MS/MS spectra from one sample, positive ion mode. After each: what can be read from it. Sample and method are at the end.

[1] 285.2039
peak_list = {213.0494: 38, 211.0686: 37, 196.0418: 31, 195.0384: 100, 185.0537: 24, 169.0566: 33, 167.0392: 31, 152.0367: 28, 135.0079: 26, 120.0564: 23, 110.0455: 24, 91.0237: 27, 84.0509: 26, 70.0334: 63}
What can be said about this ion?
Formula: undetermined. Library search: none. Observed at 3.5 min.

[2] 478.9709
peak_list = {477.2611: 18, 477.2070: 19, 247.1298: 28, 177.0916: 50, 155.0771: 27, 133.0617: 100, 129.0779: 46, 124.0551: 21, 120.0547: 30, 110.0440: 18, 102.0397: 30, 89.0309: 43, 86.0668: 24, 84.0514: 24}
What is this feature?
Formula: undetermined. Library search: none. Observed at 3.5 min.

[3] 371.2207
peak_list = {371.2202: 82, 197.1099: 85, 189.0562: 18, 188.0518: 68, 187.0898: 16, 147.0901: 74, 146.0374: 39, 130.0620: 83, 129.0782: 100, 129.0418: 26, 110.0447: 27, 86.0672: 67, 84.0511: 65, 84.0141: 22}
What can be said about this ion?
Formula: undetermined. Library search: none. Observed at 0.7 min.

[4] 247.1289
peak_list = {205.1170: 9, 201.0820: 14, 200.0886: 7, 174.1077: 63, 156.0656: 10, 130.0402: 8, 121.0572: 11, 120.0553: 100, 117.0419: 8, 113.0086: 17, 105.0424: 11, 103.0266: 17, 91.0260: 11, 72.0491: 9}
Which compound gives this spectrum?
Low-mass fragments fit 156.0656 C7H10NO3+, 120.0553 C6H6N3+. Formula: undetermined. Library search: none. Observed at 3.1 min.

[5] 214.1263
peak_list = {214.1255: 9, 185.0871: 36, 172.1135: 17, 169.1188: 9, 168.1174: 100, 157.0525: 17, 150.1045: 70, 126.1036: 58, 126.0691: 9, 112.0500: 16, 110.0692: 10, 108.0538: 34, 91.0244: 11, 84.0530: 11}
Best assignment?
Tentative composition C11H20NOS+. Observed at 3.6 min.

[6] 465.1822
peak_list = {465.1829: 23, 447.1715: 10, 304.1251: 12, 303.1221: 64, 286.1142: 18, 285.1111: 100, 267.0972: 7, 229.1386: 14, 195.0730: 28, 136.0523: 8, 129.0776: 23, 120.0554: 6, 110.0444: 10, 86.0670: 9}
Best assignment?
Neutral losses: H2O to 447.1715. Low-mass fragments fit 120.0554 C6H6N3+. Formula: undetermined. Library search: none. Observed at 2.1 min.

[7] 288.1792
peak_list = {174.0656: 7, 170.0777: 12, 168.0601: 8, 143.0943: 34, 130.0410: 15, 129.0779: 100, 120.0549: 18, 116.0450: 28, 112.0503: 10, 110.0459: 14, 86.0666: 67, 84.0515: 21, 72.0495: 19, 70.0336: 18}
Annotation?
Low-mass fragments fit 120.0549 C6H6N3+, 112.0503 C4H6N3O+. Formula: undetermined. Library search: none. Observed at 2.0 min.

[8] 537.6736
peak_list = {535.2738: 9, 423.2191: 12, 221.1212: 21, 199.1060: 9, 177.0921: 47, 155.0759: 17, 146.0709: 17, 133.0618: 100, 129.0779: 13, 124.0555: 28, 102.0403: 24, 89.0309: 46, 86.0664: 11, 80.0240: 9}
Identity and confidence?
Low-mass fragments fit 146.0709 C8H8N3+, 80.0240 C3H2N3+. Formula: undetermined. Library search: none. Observed at 3.5 min.

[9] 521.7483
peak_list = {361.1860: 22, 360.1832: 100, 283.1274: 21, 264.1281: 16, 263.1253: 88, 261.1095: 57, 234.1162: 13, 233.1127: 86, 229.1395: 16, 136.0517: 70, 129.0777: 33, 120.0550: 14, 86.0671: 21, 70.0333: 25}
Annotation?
Low-mass fragments fit 120.0550 C6H6N3+. Formula: undetermined. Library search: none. Observed at 2.9 min.

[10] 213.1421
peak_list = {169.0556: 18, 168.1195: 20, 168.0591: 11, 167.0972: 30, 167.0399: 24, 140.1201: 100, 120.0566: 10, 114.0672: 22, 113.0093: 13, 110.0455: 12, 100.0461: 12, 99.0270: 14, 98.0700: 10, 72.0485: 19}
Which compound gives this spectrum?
Neutral losses: CH3NO to 168.1195. Formula: undetermined. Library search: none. Observed at 3.0 min.

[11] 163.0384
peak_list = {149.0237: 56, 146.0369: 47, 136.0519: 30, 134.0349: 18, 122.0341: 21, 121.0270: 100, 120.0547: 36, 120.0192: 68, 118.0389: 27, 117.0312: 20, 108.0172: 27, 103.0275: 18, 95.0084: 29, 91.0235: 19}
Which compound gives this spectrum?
Neutral losses: C2H2O to 121.0270. Low-mass fragments fit 122.0341 C5H4N3O+. Formula: undetermined. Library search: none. Observed at 2.2 min.

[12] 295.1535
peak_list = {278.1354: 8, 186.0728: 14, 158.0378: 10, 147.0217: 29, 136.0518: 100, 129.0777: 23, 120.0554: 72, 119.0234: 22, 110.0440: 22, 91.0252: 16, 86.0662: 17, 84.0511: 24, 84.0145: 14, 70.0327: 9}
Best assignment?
Low-mass fragments fit 120.0554 C6H6N3+. Formula: undetermined. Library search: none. Observed at 1.4 min.

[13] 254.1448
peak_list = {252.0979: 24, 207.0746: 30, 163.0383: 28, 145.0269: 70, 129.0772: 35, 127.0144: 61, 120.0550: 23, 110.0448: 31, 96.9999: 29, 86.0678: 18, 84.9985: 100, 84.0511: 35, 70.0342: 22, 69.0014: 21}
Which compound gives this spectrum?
Formula: undetermined. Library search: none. Observed at 2.2 min.

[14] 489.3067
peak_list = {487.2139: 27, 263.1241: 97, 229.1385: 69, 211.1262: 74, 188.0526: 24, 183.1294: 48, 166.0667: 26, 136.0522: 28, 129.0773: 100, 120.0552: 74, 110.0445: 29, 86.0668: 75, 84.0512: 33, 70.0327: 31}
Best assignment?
Low-mass fragments fit 120.0552 C6H6N3+. Formula: undetermined. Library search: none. Observed at 3.3 min.

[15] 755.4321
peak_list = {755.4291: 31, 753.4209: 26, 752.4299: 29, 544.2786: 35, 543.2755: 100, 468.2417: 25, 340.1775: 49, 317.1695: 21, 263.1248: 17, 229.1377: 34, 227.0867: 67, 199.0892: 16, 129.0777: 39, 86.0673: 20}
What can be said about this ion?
Formula: undetermined. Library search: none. Observed at 2.9 min.

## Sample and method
Mass spectrometer: impact HD
Preparation in this study: Culture on ISP2 agar 4 days, extracted with 50% MeOH/water, freeze-dried and resuspended; UltiMate 3000 UPLC, Kinetex 1.7 um C18 column, Bruker Maxis Impact Q-TOF, ESI positive.
Medium: ISP2 agar
Method: C18 reversed phase, positive ESI, Q-TOF (impact HD)
Run type: medium control
Extract: 50% methanol in water
Data set: Amycolatopsis sp AA4 - small dataset
Keywords: Amycolatopsis, Actinobacteria
